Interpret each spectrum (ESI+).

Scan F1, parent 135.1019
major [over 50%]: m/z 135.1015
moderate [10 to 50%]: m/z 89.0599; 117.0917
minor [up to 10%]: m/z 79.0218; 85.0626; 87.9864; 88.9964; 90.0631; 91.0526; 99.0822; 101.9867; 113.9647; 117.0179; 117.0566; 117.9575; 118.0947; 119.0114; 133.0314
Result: Ion C6H15O3+, likely [M+H]+ of C6H14O3; structure open. RT 0.8 min.

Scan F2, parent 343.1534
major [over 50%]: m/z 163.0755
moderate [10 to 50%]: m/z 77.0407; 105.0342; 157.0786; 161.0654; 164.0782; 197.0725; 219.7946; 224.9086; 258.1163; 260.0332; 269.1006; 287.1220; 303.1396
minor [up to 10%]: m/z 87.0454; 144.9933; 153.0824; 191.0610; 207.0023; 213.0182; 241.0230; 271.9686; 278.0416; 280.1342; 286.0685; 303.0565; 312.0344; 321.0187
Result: Tentatively Di(propylene glycol) dibenzoate, CC(COCC(C)OC(=O)c1ccccc1)OC(=O)c1ccccc1 or a related isomer (C20H22O5, [M+H]+). Much of the strong signal is not assigned to this ion. RT 0.9 min.

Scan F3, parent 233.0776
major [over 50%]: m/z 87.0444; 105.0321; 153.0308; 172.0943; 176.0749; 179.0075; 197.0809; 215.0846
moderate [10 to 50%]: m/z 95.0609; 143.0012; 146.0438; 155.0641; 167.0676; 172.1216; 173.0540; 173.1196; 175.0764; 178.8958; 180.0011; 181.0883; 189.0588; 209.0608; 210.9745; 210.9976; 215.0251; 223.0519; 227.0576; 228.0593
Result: Low-mass fragments fit 95.0609 C5H7N2+, 87.0444 C4H7O2+. RT 0.9 min.

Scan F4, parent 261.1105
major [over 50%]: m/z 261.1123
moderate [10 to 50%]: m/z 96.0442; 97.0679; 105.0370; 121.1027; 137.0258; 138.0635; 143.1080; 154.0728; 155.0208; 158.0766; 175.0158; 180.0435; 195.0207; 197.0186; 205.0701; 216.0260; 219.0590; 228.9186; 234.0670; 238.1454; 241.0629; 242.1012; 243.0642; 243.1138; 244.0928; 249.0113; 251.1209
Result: Ion formula probably C13H18NaO4+. This ion alone may not settle the call. Much of the strong signal is not assigned to this ion. RT 0.9 min.

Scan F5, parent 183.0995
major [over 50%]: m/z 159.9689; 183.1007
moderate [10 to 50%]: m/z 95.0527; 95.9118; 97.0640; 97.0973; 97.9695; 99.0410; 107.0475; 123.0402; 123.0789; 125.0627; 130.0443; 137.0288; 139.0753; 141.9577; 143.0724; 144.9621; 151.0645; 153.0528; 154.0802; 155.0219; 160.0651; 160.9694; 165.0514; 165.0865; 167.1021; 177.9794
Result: Neutral losses: C2H4O2 to 123.0789. RT 0.9 min.

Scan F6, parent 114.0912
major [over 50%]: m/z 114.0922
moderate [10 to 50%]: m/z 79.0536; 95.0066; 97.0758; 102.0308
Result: Ion formula probably C6H12NO+. RT 0.9 min.

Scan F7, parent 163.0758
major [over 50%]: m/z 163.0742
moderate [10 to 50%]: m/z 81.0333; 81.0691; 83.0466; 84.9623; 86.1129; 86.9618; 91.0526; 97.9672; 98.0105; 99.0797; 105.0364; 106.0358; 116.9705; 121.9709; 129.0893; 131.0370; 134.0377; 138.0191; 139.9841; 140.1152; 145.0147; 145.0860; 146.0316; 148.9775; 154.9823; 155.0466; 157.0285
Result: Ion formula probably C10H11O2+. Possibly formed in the source. Much of the strong signal is not assigned to this ion. RT 1.0 min.

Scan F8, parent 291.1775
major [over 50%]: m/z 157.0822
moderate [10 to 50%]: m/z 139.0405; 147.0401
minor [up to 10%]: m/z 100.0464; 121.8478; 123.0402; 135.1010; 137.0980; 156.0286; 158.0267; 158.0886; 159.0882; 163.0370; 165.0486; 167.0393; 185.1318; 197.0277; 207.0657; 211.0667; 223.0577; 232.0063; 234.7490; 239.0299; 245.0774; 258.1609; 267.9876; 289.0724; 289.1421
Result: [2M+Na]+ of C6H14O3; best candidate, uncertain: 2-(2-Ethoxyethoxy)ethanol, CCOCCOCCO. Likely class: Organooxygen compounds. This ion alone may not settle the call. RT 1.0 min.
Annotated peaks: 135.1010 = C6H15O3+; 157.0822 = C6H14NaO3+

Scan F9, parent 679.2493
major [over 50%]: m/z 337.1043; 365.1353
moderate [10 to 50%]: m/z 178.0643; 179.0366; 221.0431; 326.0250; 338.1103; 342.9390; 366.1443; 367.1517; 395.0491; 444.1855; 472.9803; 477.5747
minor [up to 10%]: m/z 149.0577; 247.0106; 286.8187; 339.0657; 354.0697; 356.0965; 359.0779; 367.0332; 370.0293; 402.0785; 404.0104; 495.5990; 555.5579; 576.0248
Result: No confident match or formula. RT 1.0 min.

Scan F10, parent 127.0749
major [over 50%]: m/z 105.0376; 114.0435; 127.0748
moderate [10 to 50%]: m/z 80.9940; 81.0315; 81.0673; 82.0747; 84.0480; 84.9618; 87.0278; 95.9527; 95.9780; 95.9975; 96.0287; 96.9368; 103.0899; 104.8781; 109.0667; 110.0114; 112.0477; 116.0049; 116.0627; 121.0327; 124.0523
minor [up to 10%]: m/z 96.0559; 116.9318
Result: Ion formula probably C7H11O2+. This scan alone may not settle the call. Much of the strong signal is not assigned to this ion. RT 1.0 min.

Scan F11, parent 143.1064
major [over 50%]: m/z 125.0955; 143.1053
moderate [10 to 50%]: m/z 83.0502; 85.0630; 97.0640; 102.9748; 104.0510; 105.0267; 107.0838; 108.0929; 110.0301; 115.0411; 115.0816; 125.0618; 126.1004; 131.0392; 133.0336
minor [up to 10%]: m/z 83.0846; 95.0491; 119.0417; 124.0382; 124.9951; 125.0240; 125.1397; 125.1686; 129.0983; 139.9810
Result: Composition C8H15O2+; not identified further. RT 1.0 min.

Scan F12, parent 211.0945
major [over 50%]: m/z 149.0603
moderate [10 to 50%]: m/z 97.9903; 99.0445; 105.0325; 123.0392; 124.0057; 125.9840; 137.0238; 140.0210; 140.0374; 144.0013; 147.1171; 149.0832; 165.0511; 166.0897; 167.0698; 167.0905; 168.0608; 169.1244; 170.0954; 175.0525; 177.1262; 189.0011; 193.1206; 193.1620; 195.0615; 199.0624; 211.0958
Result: Neutral losses: C2H6O to 165.0511. RT 1.0 min.

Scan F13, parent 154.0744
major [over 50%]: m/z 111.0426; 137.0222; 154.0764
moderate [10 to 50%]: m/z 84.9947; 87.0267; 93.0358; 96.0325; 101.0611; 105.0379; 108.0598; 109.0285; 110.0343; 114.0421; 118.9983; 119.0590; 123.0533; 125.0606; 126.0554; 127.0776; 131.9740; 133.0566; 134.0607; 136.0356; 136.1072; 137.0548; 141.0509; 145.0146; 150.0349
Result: Low-mass fragments fit 101.0611 C5H9O2+. RT 1.0 min.

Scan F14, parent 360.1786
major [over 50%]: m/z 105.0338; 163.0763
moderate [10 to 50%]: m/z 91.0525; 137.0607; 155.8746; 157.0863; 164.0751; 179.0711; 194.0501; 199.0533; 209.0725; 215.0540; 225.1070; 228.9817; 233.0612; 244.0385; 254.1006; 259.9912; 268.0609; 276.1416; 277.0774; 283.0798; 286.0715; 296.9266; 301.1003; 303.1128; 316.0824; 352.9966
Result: Ion formula probably C20H26NO5+. This scan alone may not settle the call. Much of the strong signal is not assigned to this ion. RT 1.0 min.

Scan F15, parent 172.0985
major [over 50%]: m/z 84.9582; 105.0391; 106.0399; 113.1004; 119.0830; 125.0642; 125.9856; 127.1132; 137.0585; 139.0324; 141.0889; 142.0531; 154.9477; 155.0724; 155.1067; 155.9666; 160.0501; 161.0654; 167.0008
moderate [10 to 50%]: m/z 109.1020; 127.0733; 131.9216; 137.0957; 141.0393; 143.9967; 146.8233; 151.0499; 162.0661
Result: Ion formula probably C8H14NO3+. This scan alone may not settle the call. Much of the strong signal is not assigned to this ion. RT 1.1 min.

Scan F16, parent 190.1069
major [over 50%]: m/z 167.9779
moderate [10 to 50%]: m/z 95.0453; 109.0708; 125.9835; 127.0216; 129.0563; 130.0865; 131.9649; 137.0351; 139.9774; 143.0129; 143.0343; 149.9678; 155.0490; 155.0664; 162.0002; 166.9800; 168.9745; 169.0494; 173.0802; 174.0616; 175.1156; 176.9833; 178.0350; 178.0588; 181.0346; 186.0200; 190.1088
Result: Ion formula probably C8H16NO4+. This scan alone may not settle the call. Much of the strong signal is not assigned to this ion. RT 1.2 min.

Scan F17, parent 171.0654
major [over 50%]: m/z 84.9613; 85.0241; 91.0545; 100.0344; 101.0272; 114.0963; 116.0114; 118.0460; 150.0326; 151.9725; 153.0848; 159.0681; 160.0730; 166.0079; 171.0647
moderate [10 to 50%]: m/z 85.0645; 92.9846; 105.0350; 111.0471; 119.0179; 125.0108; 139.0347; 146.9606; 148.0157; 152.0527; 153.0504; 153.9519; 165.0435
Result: Ion formula probably C8H11O4+. Much of the strong signal is not assigned to this ion. RT 1.3 min.

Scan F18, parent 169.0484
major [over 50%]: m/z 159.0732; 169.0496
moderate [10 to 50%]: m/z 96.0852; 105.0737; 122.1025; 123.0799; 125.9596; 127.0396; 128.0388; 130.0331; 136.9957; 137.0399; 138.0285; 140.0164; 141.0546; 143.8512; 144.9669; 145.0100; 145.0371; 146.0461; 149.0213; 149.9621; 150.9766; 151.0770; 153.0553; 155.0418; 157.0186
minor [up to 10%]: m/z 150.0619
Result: Ion formula probably C8H9O4+. This scan alone may not settle the call. Much of the strong signal is not assigned to this ion. RT 1.3 min.

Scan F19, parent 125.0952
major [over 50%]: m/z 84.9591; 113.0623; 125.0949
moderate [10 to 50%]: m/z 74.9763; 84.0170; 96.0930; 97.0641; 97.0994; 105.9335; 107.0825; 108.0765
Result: Ion formula probably C8H13O+. This scan alone may not settle the call. RT 1.3 min.

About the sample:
Sample origin: Homo sapiens
Mass spectrometer: maXis (Bruker Daltonics maXis series)
Preparation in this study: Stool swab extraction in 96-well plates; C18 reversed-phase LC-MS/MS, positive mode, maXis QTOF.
This injection: material: human stool
Study: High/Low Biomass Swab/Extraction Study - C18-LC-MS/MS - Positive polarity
